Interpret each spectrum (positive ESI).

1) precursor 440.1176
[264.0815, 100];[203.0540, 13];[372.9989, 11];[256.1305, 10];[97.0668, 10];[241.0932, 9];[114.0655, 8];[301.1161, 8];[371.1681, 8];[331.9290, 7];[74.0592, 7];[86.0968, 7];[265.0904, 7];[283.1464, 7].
Fragments with one fitting formula: 86.0968 C5H12N+.

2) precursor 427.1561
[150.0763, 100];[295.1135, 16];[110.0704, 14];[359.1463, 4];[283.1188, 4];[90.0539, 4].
Neutral losses: C5H8O4 to 295.1135. Fragments with one fitting formula: 150.0763 C5H12NO4+.

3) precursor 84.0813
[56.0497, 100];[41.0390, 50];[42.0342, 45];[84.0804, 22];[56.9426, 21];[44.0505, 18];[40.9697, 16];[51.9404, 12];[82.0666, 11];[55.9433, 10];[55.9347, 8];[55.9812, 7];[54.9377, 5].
C5H10N+; most likely C5H9N as [M+H]+. No structure assigned. Estimated probability 0.85.
Peak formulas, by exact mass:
  84.0804: precursor
  56.0497: C3H6N+ loss of C2H4
  42.0342: C2H4N+ loss of C3H6
  41.0390: C3H5+ loss of C2H5N
Ranked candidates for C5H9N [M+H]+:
  0.22 Pentanenitrile, CCCCC#N
  0.08 1,2,3,6-Tetrahydropyridine, C1=CCNCC1
  0.03 Tetrahydropyridine, C1=CNCCC1
  0.67 not listed

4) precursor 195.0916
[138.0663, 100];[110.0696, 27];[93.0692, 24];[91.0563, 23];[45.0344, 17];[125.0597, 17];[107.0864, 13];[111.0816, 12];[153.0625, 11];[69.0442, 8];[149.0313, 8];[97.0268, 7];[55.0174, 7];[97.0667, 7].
Unknown.

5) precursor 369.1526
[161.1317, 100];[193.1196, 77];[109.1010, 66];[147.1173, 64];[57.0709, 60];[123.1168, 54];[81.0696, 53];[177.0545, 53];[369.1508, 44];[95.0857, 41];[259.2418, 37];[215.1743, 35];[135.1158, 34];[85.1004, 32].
Neutral losses: C6H8O6 to 193.1196. Fragments with one fitting formula: 123.1168 C9H15+, 109.1010 C8H13+, 95.0857 C7H11+, 81.0696 C6H9+.

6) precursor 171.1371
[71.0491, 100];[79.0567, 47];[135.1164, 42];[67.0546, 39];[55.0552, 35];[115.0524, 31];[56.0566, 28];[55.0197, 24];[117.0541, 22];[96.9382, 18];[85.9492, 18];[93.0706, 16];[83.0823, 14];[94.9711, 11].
Neutral losses: 2 H2O to 135.1164. Fragments with one fitting formula: 71.0491 C4H7O+.

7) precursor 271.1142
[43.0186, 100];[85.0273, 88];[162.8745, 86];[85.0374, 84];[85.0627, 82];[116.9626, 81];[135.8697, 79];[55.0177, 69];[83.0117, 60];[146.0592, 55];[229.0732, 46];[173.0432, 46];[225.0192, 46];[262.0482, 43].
Fragments with one fitting formula: 55.0177 C3H3O+.

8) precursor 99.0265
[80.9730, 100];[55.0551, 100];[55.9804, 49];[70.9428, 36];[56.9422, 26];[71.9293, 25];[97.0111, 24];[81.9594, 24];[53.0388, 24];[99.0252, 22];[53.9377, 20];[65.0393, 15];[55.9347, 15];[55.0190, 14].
Best ion formula, uncertain: C5H7S+. The call may need more than this one scan. Much of the strong signal is not assigned to this ion.

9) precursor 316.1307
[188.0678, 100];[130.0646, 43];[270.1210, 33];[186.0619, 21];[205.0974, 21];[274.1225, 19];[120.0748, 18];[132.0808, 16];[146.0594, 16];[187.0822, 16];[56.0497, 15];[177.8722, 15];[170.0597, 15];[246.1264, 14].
Fragments with one fitting formula: 146.0594 C9H8NO+, 132.0808 C9H10N+, 130.0646 C9H8N+, 56.0497 C3H6N+. Commonly read as 130.0646 (indole methylene), though other structures fit.

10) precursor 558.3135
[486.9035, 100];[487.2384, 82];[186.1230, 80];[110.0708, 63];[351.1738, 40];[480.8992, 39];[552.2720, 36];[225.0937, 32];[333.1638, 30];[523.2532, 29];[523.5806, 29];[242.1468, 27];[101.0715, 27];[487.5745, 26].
Fragments with one fitting formula: 110.0708 C5H8N3+. Commonly read as 110.0708 (histidine immonium), though other structures fit.

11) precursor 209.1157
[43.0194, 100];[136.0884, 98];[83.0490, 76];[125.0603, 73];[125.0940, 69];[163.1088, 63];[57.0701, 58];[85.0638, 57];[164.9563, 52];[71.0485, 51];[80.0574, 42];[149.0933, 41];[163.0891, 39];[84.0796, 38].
Neutral losses: C2H4O2 to 149.0933. Fragments with one fitting formula: 83.0490 C5H7O+, 57.0701 C4H9+.

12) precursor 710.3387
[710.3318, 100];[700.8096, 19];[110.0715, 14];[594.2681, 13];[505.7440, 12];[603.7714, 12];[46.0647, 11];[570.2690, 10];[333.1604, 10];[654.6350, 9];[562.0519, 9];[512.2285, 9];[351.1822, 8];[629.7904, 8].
Fragments with one fitting formula: 110.0715 C5H8N3+, 46.0647 C2H8N+. Commonly read as 110.0715 (histidine immonium), though other structures fit.

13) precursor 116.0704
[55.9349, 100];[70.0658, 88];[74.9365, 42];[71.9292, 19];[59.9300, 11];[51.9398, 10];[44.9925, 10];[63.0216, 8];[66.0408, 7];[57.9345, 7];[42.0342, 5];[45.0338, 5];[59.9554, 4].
Ion formula C5H10NO2+; adduct and structure open. Much of the strong signal is not assigned to this ion.

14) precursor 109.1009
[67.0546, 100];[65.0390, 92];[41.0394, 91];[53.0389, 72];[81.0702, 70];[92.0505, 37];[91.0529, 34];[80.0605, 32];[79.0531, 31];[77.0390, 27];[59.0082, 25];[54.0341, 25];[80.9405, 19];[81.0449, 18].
Best ion formula, uncertain: C8H13+. The call may need more than this one scan. Estimated probability 0.60.
Peak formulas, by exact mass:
  81.0702: C6H9+ loss of C2H4
  67.0546: C5H7+ loss of C3H6
  65.0390: C5H5+ loss of C3H8
  53.0389: C4H5+ loss of C4H8
  41.0394: C3H5+ loss of C5H8

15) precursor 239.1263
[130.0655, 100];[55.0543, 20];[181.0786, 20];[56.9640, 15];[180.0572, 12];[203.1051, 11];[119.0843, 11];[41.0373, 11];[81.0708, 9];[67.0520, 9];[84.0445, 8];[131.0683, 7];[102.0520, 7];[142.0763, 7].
Neutral losses: 2 H2O to 203.1051. Fragments with one fitting formula: 55.0543 C4H7+.

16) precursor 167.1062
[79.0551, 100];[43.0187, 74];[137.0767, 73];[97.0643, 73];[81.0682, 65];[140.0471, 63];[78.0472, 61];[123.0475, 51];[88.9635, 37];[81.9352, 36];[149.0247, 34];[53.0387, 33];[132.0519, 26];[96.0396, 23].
Fragments with one fitting formula: 97.0643 C6H9O+, 53.0387 C4H5+.

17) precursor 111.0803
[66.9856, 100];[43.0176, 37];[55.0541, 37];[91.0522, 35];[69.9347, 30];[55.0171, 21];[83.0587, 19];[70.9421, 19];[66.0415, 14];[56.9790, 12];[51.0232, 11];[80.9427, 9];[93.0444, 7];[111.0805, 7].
Best ion formula, uncertain: C7H11O+. Much of the strong signal is not assigned to this ion.

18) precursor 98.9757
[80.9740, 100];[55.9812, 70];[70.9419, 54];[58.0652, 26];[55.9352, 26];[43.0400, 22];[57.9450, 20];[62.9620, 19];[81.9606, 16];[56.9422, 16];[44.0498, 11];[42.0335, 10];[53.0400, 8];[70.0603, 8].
Reads as inorganic or metal-containing ion. Estimated probability 0.80.

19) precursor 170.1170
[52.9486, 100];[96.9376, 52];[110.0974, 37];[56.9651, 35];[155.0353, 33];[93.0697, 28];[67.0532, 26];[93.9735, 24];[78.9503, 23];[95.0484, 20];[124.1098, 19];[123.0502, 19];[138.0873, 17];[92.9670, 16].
Fragments with one fitting formula: 93.0697 C7H9+.

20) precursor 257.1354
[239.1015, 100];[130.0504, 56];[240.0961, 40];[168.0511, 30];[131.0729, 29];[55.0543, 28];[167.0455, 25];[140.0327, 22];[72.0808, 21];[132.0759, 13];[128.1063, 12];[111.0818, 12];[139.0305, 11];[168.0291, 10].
Fragments with one fitting formula: 72.0808 C4H10N+, 55.0543 C4H7+.

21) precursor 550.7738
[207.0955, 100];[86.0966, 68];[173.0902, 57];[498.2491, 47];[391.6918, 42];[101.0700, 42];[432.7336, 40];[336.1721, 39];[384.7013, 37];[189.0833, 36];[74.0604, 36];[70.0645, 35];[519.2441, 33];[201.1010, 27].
Fragments with one fitting formula: 86.0966 C5H12N+, 74.0604 C3H8NO+. Commonly read as 86.0966 (leucine or isoleucine immonium), though other structures fit.

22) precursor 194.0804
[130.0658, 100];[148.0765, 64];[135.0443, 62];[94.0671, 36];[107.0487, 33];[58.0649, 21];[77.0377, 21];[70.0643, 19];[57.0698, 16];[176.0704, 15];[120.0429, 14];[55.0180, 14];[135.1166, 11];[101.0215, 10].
Neutral losses: H2O to 176.0704. Fragments with one fitting formula: 107.0487 C7H7O+, 58.0649 C3H8N+, 57.0698 C4H9+, 55.0180 C3H3O+.

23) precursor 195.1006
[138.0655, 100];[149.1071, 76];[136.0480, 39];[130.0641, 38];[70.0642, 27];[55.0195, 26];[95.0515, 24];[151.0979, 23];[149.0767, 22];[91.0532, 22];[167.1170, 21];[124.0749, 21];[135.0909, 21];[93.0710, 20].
Fragments with one fitting formula: 151.0979 C7H11N4+, 149.1071 C9H13N2+.

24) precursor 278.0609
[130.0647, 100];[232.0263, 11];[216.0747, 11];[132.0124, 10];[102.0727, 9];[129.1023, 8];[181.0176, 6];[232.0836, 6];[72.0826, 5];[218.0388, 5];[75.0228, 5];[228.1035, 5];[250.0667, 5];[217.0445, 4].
Fragments with one fitting formula: 130.0647 C9H8N+. Commonly read as 130.0647 (indole methylene), though other structures fit. Ranked ion formulas (unconfirmed): C10H17NO4PS+ (35% of fragment height).

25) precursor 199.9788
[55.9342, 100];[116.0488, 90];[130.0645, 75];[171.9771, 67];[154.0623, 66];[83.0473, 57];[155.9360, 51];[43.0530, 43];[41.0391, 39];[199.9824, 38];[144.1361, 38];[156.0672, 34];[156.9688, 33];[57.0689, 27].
No confident match or formula.

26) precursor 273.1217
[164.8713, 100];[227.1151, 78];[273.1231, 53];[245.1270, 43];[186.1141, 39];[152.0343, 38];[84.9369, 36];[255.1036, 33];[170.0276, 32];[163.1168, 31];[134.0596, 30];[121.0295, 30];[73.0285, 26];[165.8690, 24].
Neutral losses: CO to 245.1270, CH2O2 to 227.1151. Fragments with one fitting formula: 73.0285 C3H5O2+.

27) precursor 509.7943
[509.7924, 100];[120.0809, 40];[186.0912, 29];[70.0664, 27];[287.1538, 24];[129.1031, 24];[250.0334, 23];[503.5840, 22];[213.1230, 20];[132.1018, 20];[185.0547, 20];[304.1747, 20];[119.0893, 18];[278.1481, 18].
Fragments with one fitting formula: 132.1018 C6H14NO2+, 120.0809 C8H10N+. Commonly read as 120.0809 (phenylalanine immonium), though other structures fit.

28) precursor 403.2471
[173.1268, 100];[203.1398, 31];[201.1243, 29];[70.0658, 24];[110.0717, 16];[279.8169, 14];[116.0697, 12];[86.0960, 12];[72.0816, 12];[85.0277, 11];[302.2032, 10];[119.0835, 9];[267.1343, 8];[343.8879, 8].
Fragments with one fitting formula: 86.0960 C5H12N+.

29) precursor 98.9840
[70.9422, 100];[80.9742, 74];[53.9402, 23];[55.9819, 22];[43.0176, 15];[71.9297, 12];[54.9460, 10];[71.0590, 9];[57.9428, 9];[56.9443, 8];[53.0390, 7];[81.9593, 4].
Reads as inorganic or metal-containing ion. Estimated probability 0.80.

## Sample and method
Sample origin: Homo sapiens
Instrument: 6545 Q-TOF LC/MS
Study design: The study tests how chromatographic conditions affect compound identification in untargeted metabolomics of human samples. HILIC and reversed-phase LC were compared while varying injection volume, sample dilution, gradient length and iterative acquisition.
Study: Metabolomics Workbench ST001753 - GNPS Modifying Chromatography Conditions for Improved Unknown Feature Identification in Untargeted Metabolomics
Tags: GNPS
Accession: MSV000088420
